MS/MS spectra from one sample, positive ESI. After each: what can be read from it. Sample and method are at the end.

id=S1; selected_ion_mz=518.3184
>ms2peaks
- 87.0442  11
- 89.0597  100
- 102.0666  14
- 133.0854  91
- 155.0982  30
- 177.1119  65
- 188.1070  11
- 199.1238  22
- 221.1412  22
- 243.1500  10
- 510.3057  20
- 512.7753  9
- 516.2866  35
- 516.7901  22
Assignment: Ion formula probably C22H48NO12+. A better scan would help confirm this. Eluted at 206 s.
Annotated peaks: m/z 87.0442 C4H7O2+ | m/z 89.0597 C4H9O2+ | m/z 188.1070 C12H14NO+ | m/z 221.1412 C13H19NO2+•
Candidates, with the chance of each: NOCCOCCOCCOCCOCCOCCOCCOCCOCCOCCOCCO as [M+H]+ (12%) | CC(=O)OCCOCCOCCOCCOCCOCCOCCOCCOCCOCCO as [M+NH4]+ (in silico) (3%) | none of these (85%)

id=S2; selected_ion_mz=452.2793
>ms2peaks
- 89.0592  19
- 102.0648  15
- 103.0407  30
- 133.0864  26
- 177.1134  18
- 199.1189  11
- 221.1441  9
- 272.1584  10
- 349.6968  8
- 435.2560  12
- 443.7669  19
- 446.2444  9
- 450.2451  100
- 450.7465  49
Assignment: Ion formula probably C21H43NO7P+. The call may need more than this one scan. Some main peaks are unassigned, so the spectrum may be mixed. Eluted at 198 s.

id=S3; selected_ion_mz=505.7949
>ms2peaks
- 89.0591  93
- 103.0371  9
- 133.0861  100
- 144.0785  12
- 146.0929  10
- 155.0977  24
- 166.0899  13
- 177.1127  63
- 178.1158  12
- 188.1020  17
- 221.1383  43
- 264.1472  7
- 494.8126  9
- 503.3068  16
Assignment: By mass alone: 89.0591 C4H9O2+. Possible markers: 89.0591 (polyethylene glycol unit). No confident formula. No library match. Eluted at 205 s.

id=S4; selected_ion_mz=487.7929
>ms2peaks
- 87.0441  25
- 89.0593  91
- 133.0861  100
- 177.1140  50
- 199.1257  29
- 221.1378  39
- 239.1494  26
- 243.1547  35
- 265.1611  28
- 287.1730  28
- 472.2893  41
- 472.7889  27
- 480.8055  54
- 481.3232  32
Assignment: By mass alone: 89.0593 C4H9O2+, 87.0441 C4H7O2+. Possible markers: 89.0593 (polyethylene glycol unit). No confident formula. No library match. Eluted at 204 s.

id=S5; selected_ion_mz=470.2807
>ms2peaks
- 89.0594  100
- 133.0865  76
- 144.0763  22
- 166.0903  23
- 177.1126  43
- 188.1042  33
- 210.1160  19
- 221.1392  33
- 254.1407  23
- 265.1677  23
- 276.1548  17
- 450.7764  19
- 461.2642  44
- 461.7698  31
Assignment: By mass alone: 89.0594 C4H9O2+. Possible markers: 89.0594 (polyethylene glycol unit). No confident formula. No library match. Eluted at 200 s.

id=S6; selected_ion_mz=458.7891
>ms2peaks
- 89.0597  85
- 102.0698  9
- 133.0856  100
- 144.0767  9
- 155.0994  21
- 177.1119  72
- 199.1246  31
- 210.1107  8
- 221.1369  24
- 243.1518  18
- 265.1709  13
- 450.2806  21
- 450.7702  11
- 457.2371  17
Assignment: By mass alone: 89.0597 C4H9O2+. Possible markers: 89.0597 (polyethylene glycol unit). No confident formula. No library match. Eluted at 199 s.

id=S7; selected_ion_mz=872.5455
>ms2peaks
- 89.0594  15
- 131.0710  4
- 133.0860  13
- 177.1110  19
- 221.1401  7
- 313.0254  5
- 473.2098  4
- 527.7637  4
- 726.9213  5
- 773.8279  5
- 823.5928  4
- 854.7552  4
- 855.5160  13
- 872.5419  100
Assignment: Ion formula probably C38H82NO20+. Eluted at 197 s.

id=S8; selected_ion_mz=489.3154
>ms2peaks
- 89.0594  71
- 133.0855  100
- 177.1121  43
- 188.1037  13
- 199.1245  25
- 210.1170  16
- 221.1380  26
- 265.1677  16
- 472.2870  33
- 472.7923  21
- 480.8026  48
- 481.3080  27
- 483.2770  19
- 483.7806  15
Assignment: Mass differences fit NH3 to 472.2870. By mass alone: 89.0594 C4H9O2+. Possible markers: 89.0594 (polyethylene glycol unit). No confident formula. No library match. Eluted at 202 s.

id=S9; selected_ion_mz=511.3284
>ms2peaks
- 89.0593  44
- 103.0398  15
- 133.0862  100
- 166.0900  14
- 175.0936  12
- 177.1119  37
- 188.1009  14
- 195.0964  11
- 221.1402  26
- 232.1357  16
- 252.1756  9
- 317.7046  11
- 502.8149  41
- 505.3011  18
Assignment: Ion formula probably C28H47O8+. A better scan would help confirm this. Eluted at 206 s.
Annotated peaks: m/z 103.0398 C4H7O3+

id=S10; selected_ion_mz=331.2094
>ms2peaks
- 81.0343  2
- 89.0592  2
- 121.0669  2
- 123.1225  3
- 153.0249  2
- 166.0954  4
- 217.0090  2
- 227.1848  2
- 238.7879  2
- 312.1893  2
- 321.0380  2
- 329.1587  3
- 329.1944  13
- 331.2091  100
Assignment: By mass alone: 89.0592 C4H9O2+, 81.0343 C5H5O+. No confident formula. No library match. Eluted at 198 s.

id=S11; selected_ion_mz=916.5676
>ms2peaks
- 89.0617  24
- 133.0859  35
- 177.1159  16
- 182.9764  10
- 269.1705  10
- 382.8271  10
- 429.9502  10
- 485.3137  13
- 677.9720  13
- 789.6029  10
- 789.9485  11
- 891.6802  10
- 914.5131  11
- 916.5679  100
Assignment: Ion formula probably C40H86NO21+. Eluted at 201 s.

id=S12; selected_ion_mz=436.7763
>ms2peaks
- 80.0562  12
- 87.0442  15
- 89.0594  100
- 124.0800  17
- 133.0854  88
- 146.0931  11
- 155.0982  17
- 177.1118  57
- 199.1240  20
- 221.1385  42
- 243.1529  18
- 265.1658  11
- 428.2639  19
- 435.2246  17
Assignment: By mass alone: 89.0594 C4H9O2+, 87.0442 C4H7O2+. Possible markers: 89.0594 (polyethylene glycol unit). No confident formula. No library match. Eluted at 196 s.

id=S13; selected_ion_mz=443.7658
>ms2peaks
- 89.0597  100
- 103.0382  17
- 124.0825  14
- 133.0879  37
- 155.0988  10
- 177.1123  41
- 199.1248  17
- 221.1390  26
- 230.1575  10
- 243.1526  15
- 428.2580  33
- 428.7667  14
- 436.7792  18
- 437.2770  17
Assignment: By mass alone: 103.0382 C4H7O3+, 89.0597 C4H9O2+. Possible markers: 89.0597 (polyethylene glycol unit). No confident formula. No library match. Eluted at 198 s.

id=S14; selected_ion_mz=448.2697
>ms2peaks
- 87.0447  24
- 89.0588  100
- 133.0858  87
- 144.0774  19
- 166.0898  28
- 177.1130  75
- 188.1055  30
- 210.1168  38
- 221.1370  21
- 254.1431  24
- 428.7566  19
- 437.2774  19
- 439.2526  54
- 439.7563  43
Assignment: By mass alone: 89.0588 C4H9O2+, 87.0447 C4H7O2+. Possible markers: 89.0588 (polyethylene glycol unit). No confident formula. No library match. Eluted at 197 s.

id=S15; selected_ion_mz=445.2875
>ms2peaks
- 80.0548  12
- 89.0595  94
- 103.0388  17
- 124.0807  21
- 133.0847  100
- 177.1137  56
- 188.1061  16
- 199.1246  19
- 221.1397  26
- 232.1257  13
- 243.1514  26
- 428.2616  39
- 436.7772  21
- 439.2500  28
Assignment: Mass differences fit NH3 to 428.2616. By mass alone: 103.0388 C4H7O3+, 89.0595 C4H9O2+. Possible markers: 89.0595 (polyethylene glycol unit). No confident formula. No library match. Eluted at 198 s.

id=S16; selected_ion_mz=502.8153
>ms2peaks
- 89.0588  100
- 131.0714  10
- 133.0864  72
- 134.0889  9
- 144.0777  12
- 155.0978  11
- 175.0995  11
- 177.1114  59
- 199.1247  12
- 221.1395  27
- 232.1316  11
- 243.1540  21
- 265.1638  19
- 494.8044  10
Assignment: By mass alone: 89.0588 C4H9O2+. Possible markers: 89.0588 (polyethylene glycol unit). No confident formula. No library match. Eluted at 205 s.

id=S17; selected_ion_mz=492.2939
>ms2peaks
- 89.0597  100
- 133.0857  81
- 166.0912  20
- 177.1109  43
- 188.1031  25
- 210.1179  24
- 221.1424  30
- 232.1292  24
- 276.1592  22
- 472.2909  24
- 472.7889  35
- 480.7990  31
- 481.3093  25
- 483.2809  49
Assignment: By mass alone: 89.0597 C4H9O2+. Possible markers: 89.0597 (polyethylene glycol unit). No confident formula. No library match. Eluted at 203 s.

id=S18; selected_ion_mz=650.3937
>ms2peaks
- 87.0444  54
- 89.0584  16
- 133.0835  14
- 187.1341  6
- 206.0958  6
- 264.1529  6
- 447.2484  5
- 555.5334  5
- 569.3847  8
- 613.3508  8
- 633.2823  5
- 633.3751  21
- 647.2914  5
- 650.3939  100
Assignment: [M+NH4]+ of C28H56O15; best candidate, uncertain: COC(=O)CCOCCOCCOCCOCCOCCOCCOCCOCCOCCOCCOCCOCCO. Eluted at 198 s.

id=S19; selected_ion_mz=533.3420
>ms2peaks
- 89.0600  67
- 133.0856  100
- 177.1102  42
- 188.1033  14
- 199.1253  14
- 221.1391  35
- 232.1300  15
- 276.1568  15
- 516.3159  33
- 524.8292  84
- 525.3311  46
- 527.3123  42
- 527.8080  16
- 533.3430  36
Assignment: Mass differences fit NH3 to 516.3159. By mass alone: 89.0600 C4H9O2+. Possible markers: 89.0600 (polyethylene glycol unit). No confident formula. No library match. Eluted at 207 s.

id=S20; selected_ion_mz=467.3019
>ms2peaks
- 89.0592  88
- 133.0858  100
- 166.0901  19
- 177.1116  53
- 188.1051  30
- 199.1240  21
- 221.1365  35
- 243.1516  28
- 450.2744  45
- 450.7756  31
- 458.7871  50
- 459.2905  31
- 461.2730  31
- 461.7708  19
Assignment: Ion formula probably C26H43O7+. A better scan would help confirm this. Eluted at 200 s.

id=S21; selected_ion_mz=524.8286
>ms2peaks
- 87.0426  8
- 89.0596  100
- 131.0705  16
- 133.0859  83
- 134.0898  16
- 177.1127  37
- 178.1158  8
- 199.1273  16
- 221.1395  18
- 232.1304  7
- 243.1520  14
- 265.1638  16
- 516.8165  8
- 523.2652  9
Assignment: By mass alone: 131.0705 C6H11O3+, 89.0596 C4H9O2+. Possible markers: 89.0596 (polyethylene glycol unit). No confident formula. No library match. Eluted at 207 s.

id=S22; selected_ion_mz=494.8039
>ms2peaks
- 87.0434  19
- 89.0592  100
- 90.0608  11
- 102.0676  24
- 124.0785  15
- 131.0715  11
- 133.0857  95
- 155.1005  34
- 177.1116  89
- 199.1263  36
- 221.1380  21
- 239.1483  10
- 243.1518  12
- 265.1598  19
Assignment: By mass alone: 89.0592 C4H9O2+, 87.0434 C4H7O2+. Possible markers: 89.0592 (polyethylene glycol unit). No confident formula. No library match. Eluted at 204 s.

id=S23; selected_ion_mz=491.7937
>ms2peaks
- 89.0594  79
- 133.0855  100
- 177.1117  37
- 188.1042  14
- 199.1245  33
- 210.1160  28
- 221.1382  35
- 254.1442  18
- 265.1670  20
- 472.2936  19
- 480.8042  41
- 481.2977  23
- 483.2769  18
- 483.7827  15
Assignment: By mass alone: 89.0594 C4H9O2+. Possible markers: 89.0594 (polyethylene glycol unit). No confident formula. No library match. Eluted at 203 s.

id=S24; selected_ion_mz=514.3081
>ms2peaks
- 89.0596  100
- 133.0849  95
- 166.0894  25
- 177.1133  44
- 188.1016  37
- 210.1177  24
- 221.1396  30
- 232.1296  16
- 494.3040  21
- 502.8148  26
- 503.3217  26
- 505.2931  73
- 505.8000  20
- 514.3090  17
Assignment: By mass alone: 89.0596 C4H9O2+. Possible markers: 89.0596 (polyethylene glycol unit). No confident formula. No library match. Eluted at 204 s.

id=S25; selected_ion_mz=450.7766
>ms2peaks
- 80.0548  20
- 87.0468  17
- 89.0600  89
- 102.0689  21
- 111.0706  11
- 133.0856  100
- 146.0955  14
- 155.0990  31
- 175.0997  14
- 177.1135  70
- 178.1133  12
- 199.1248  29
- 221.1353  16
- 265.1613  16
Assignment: By mass alone: 146.0955 C10H12N+, 89.0600 C4H9O2+. Possible markers: 89.0600 (polyethylene glycol unit). No confident formula. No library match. Eluted at 200 s.

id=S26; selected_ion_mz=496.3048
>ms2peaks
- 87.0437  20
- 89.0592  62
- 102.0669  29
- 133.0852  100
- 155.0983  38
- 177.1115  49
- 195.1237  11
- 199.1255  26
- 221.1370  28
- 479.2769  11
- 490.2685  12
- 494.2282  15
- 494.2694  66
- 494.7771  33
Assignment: Mass differences fit NH3 to 479.2769. By mass alone: 89.0592 C4H9O2+, 87.0437 C4H7O2+. Possible markers: 89.0592 (polyethylene glycol unit). No confident formula. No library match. Eluted at 203 s.

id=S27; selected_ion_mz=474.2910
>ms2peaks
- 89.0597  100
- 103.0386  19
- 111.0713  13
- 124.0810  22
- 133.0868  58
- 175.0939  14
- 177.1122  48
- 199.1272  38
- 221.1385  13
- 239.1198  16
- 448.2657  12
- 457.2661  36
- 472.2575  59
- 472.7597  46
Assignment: Ion formula probably C20H44NO11+. Eluted at 201 s.

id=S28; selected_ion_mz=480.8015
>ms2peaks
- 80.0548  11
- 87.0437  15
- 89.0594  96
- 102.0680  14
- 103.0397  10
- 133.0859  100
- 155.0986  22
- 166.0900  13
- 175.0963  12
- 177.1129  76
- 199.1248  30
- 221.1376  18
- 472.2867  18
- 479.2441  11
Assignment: By mass alone: 103.0397 C4H7O3+, 89.0594 C4H9O2+, 87.0437 C4H7O2+. Possible markers: 89.0594 (polyethylene glycol unit). No confident formula. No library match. Eluted at 203 s.

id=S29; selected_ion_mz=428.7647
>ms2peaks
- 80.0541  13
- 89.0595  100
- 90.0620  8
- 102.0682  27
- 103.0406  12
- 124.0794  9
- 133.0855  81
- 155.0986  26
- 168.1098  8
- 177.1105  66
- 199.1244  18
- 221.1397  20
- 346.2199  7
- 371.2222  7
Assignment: By mass alone: 89.0595 C4H9O2+. Possible markers: 89.0595 (polyethylene glycol unit). No confident formula. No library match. Eluted at 197 s.

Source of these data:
Mass spectrometer: maXis
Study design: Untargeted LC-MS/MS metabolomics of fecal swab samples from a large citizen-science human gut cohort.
Run type: blank
Data set: AmericanGut3K dataset
MassIVE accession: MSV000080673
